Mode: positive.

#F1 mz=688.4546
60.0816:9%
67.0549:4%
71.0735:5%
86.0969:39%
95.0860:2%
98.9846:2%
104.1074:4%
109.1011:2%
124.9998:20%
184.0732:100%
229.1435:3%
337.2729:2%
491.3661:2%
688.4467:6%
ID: Best ion formula, uncertain: C36H67NO9P+. Collision energy 27.5.
Peaks: 60.0816 C3H10N+; 67.0549 C5H7+; 86.0969 C5H12N+; 104.1074 C5H14NO+; 124.9998 C2H6O4P+; 184.0732 C5H15NO4P+

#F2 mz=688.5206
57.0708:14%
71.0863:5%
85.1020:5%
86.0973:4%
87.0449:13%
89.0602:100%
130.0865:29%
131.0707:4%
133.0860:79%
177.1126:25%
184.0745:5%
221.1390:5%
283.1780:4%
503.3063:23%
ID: Best ion formula, uncertain: C34H74NO12+. Collision energy 27.5.
Peaks: 57.0708 C4H9+; 71.0863 C5H11+; 85.1020 C6H13+; 87.0449 C4H7O2+; 89.0602 C4H9O2+; 131.0707 C6H11O3+; 133.0860 C6H13O3+; 177.1126 C8H17O4+; 221.1390 C10H21O5+; 503.3063 C22H47O12+

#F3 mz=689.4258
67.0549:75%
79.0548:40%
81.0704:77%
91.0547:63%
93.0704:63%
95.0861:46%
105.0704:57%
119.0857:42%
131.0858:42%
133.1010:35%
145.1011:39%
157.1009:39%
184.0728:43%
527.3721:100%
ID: Low-mass fragments fit 145.1011 C11H13+, 133.1010 C10H13+, 131.0858 C10H11+, 119.0857 C9H11+, 105.0704 C8H9+, 95.0861 C7H11+, 93.0704 C7H9+, 91.0547 C7H7+, 81.0704 C6H9+, 79.0548 C6H7+. Formula: undetermined. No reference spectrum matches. Collision energy 27.5.

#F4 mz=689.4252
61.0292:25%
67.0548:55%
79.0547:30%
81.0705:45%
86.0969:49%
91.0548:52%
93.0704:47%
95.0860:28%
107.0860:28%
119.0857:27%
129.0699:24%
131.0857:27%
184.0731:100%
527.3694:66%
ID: Low-mass fragments fit 131.0857 C10H11+, 129.0699 C10H9+, 119.0857 C9H11+, 107.0860 C8H11+, 95.0860 C7H11+, 93.0704 C7H9+, 91.0548 C7H7+, 86.0969 C5H12N+, 81.0705 C6H9+, 79.0547 C6H7+, 67.0548 C5H7+. Formula: undetermined. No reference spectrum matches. Collision energy 27.5.

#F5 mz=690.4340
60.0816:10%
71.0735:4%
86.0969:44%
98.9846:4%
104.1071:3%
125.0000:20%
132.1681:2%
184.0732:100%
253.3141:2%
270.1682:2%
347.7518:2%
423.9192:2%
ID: Formula candidates: C35H65NO10P+ (72% of fragment height). Top candidate: [M+H]+ of C35H64NO10P. Assuming C35H65NO10P+: peaks explained: 184.0732 C5H15NO4P+, 125.0000 C2H6O4P+, 86.0969 C5H12N+, 60.0816 C3H10N+. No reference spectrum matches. Collision energy 27.5.

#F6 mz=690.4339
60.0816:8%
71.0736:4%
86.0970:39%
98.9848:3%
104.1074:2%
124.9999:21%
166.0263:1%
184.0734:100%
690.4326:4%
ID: Formula candidates: C35H65NO10P+ (84% of fragment height). Top candidate: [M+H]+ of C35H64NO10P. Assuming C35H65NO10P+: peaks explained: 184.0734 C5H15NO4P+, 124.9999 C2H6O4P+, 86.0970 C5H12N+, 60.0816 C3H10N+. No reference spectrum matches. Collision energy 27.5.

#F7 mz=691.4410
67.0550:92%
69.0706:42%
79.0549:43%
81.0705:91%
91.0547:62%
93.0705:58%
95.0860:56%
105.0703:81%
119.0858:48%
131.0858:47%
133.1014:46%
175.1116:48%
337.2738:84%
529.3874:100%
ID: Low-mass fragments fit 133.1014 C10H13+, 131.0858 C10H11+, 119.0858 C9H11+, 105.0703 C8H9+, 95.0860 C7H11+, 93.0705 C7H9+, 91.0547 C7H7+, 81.0705 C6H9+. Formula: undetermined. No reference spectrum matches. Collision energy 27.5.

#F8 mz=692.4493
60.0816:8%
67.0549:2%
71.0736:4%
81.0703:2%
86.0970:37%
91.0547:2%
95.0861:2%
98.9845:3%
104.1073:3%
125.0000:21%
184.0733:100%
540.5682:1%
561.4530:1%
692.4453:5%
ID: Best ion formula, uncertain: C35H67NO10P+. Collision energy 27.5.
Peaks: 60.0816 C3H10N+; 86.0970 C5H12N+; 125.0000 C2H6O4P+; 184.0733 C5H15NO4P+; 692.4453 C35H67NO10P+ precursor

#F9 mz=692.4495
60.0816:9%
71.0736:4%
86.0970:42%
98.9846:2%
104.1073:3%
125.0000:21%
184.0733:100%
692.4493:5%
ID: Best ion formula, uncertain: C35H67NO10P+. Collision energy 27.5.
Peaks: 60.0816 C3H10N+; 86.0970 C5H12N+; 125.0000 C2H6O4P+; 184.0733 C5H15NO4P+; 692.4493 C35H67NO10P+ precursor

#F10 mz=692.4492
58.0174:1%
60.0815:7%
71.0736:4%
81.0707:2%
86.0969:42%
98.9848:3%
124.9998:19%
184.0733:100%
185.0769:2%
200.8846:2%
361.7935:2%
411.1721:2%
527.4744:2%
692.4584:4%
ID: Best ion formula, uncertain: C35H67NO10P+. Collision energy 27.5.
Peaks: 60.0815 C3H10N+; 86.0969 C5H12N+; 124.9998 C2H6O4P+; 184.0733 C5H15NO4P+; 692.4584 C35H67NO10P+ precursor

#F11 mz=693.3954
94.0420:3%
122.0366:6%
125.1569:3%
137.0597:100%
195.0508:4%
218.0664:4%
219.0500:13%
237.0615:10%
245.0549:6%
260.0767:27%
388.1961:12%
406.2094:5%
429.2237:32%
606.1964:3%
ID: Formula candidates: C36H57N2O11+ (85% of fragment height). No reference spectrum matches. Collision energy 27.5.

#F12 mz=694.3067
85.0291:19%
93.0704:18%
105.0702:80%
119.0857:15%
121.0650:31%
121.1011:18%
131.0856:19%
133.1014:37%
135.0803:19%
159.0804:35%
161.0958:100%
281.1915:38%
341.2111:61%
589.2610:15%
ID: Best ion formula, uncertain: C34H48NO14+. Collision energy 27.5.
Peaks: 85.0291 C4H5O2+; 93.0704 C7H9+; 105.0702 C8H9+; 119.0857 C9H11+; 121.0650 C8H9O+; 121.1011 C9H13+; 131.0856 C10H11+; 133.1014 C10H13+; 135.0803 C9H11O+; 159.0804 C11H11O+; 161.0958 C11H13O+; 281.1915 C20H25O+; 341.2111 C22H29O3+

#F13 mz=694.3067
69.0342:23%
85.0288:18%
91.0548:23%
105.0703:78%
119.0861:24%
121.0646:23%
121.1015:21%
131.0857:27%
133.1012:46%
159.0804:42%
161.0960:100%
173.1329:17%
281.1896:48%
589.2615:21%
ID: Best ion formula, uncertain: C34H48NO14+. Collision energy 27.5.
Peaks: 69.0342 C4H5O+; 85.0288 C4H5O2+; 91.0548 C7H7+; 105.0703 C8H9+; 119.0861 C9H11+; 121.0646 C8H9O+; 121.1015 C9H13+; 131.0857 C10H11+; 133.1012 C10H13+; 159.0804 C11H11O+; 161.0960 C11H13O+; 173.1329 C13H17+; 281.1896 C20H25O+

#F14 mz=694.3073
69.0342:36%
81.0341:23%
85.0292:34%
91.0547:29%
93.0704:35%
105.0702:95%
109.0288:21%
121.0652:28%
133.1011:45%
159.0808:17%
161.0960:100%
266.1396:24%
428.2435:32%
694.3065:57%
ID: Best ion formula, uncertain: C34H48NO14+. Collision energy 27.5.
Peaks: 69.0342 C4H5O+; 81.0341 C5H5O+; 85.0292 C4H5O2+; 91.0547 C7H7+; 93.0704 C7H9+; 105.0702 C8H9+; 109.0288 C6H5O2+; 121.0652 C8H9O+; 133.1011 C10H13+; 159.0808 C11H11O+; 161.0960 C11H13O+; 266.1396 C14H20NO4+; 428.2435 C25H34NO5+; 694.3065 C34H48NO14+ precursor

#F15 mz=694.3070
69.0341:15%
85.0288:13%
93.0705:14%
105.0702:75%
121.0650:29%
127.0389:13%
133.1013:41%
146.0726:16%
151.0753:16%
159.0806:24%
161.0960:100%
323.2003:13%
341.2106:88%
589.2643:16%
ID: Best ion formula, uncertain: C34H48NO14+. Collision energy 27.5.
Peaks: 69.0341 C4H5O+; 85.0288 C4H5O2+; 93.0705 C7H9+; 105.0702 C8H9+; 121.0650 C8H9O+; 127.0389 C6H7O3+; 133.1013 C10H13+; 146.0726 C10H10O+•; 151.0753 C9H11O2+; 159.0806 C11H11O+; 161.0960 C11H13O+; 323.2003 C22H27O2+; 589.2643 C31H41O11+

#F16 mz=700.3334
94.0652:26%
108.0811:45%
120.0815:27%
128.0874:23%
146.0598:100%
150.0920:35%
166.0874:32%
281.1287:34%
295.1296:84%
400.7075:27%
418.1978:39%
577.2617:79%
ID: Low-mass fragments fit 150.0920 C9H12NO+, 120.0815 C8H10N+, 108.0811 C7H10N+, 94.0652 C6H8N+. Formula: undetermined. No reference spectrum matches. Collision energy 27.5.

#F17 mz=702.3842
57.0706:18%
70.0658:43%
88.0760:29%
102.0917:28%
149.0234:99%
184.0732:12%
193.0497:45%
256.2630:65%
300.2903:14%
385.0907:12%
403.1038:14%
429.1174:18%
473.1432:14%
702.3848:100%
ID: Low-mass fragments fit 102.0917 C5H12NO+, 88.0760 C4H10NO+. Formula: undetermined. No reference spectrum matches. Collision energy 27.5.

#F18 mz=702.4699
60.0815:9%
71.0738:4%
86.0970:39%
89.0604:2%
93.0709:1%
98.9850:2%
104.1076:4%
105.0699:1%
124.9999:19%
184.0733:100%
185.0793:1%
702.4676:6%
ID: Best ion formula, uncertain: C37H69NO9P+. Collision energy 27.5.
Peaks: 60.0815 C3H10N+; 86.0970 C5H12N+; 124.9999 C2H6O4P+; 184.0733 C5H15NO4P+; 702.4676 C37H69NO9P+ precursor

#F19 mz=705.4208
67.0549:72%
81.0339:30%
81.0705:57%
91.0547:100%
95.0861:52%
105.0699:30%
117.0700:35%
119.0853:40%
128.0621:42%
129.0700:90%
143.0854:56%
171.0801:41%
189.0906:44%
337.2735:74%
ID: Formula candidates: C39H61O11+ (76% of fragment height). Top candidate: [M+H]+ of C39H60O11. Assuming C39H61O11+: fragment formulas: 337.2735 C21H37O3+, 189.0906 C12H13O2+, 171.0801 C12H11O+, 143.0854 C11H11+, 129.0700 C10H9+, 119.0853 C9H11+, 117.0700 C9H9+, 105.0699 C8H9+, 95.0861 C7H11+, 91.0547 C7H7+, 81.0705 C6H9+, 81.0339 C5H5O+, 67.0549 C5H7+. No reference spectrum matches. Collision energy 27.5.

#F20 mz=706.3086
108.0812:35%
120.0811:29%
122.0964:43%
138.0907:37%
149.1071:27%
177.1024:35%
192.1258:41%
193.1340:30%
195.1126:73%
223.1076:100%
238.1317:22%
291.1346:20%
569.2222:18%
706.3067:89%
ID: Low-mass fragments fit 149.1071 C9H13N2+, 122.0964 C8H12N+, 120.0811 C8H10N+, 108.0812 C7H10N+. Formula: undetermined. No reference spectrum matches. Collision energy 27.5.

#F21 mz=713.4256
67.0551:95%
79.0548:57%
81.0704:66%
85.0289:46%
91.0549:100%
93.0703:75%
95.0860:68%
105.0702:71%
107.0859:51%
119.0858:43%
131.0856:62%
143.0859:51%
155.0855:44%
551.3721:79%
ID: Best ion formula, uncertain: C41H61O10+. Collision energy 27.5.
Peaks: 67.0551 C5H7+; 79.0548 C6H7+; 81.0704 C6H9+; 85.0289 C4H5O2+; 91.0549 C7H7+; 93.0703 C7H9+; 95.0860 C7H11+; 105.0702 C8H9+; 107.0859 C8H11+; 119.0858 C9H11+; 131.0856 C10H11+; 143.0859 C11H11+; 155.0855 C12H11+

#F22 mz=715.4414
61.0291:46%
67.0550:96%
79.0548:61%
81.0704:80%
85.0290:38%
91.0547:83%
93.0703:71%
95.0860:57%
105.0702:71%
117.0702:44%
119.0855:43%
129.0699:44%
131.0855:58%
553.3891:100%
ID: Best ion formula, uncertain: C41H63O10+. Collision energy 27.5.
Peaks: 61.0291 C2H5O2+; 67.0550 C5H7+; 79.0548 C6H7+; 81.0704 C6H9+; 85.0290 C4H5O2+; 91.0547 C7H7+; 93.0703 C7H9+; 95.0860 C7H11+; 105.0702 C8H9+; 117.0702 C9H9+; 119.0855 C9H11+; 129.0699 C10H9+; 131.0855 C10H11+; 553.3891 C35H53O5+

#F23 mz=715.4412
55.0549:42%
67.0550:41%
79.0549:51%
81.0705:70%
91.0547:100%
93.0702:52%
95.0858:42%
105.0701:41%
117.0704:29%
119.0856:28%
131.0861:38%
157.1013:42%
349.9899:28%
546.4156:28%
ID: Low-mass fragments fit 157.1013 C12H13+, 131.0861 C10H11+, 119.0856 C9H11+, 117.0704 C9H9+, 105.0701 C8H9+, 95.0858 C7H11+, 93.0702 C7H9+, 91.0547 C7H7+, 81.0705 C6H9+. Formula: undetermined. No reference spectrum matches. Collision energy 27.5.

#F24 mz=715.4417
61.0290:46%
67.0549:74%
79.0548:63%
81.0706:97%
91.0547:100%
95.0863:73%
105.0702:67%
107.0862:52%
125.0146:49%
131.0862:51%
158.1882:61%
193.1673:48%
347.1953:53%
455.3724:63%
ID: Best ion formula, uncertain: C41H63O10+. Collision energy 27.5.
Peaks: 61.0290 C2H5O2+; 67.0549 C5H7+; 79.0548 C6H7+; 81.0706 C6H9+; 91.0547 C7H7+; 95.0863 C7H11+; 105.0702 C8H9+; 107.0862 C8H11+; 131.0862 C10H11+

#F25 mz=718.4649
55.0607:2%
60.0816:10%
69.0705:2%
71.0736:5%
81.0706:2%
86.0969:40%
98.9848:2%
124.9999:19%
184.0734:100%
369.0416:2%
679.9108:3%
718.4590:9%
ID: Formula candidates: C37H69NO10P+ (79% of fragment height). Top candidate: [M+H]+ of C37H68NO10P. Assuming C37H69NO10P+: assigned ions: 184.0734 C5H15NO4P+, 124.9999 C2H6O4P+, 86.0969 C5H12N+, 60.0816 C3H10N+. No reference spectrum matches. Collision energy 27.5.

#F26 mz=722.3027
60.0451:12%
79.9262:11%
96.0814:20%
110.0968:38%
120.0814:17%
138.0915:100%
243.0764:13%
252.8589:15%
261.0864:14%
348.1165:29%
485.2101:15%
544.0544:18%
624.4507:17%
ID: Low-mass fragments fit 138.0915 C8H12NO+, 120.0814 C8H10N+, 110.0968 C7H12N+, 96.0814 C6H10N+. Formula: undetermined. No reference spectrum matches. Collision energy 27.5.

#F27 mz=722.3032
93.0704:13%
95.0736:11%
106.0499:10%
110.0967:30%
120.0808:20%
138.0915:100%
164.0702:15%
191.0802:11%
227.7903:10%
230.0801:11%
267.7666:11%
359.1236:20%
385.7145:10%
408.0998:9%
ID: Low-mass fragments fit 138.0915 C8H12NO+, 120.0808 C8H10N+, 110.0967 C7H12N+, 106.0499 C3H8NO3+, 93.0704 C7H9+. Formula: undetermined. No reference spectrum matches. Collision energy 27.5.

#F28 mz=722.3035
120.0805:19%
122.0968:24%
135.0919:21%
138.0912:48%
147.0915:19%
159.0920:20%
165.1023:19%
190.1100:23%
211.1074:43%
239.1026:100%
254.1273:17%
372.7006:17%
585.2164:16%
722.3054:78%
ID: Low-mass fragments fit 165.1023 C9H13N2O+, 159.0920 C10H11N2+, 147.0915 C9H11N2+, 138.0912 C8H12NO+, 135.0919 C8H11N2+, 122.0968 C8H12N+, 120.0805 C8H10N+. Formula: undetermined. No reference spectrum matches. Collision energy 27.5.

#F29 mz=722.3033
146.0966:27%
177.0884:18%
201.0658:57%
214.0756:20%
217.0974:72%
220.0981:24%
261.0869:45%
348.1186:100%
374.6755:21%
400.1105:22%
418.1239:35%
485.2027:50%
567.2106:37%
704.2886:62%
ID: Low-mass fragments fit 146.0966 C10H12N+. Formula: undetermined. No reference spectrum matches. Collision energy 27.5.

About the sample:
Study organism: Physcomitrium patens
Mass spectrometer: Q Exactive
Title: Reference metabolome of Physcomitrium patens, several tissues, redundant spectra removed
